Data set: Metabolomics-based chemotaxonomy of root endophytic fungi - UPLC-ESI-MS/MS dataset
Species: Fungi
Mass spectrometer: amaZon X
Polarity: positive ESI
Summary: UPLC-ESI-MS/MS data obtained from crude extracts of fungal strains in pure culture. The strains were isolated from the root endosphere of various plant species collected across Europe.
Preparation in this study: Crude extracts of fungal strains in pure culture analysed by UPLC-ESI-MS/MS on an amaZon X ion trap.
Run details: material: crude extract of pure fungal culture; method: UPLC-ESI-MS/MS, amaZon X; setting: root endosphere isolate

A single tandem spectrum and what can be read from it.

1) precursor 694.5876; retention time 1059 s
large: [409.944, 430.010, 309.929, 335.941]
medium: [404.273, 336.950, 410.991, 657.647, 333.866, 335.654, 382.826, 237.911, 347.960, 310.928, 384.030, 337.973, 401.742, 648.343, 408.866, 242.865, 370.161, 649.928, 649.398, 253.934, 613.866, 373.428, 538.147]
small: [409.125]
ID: Reads as inorganic or metal-containing ion. (p = 0.65)
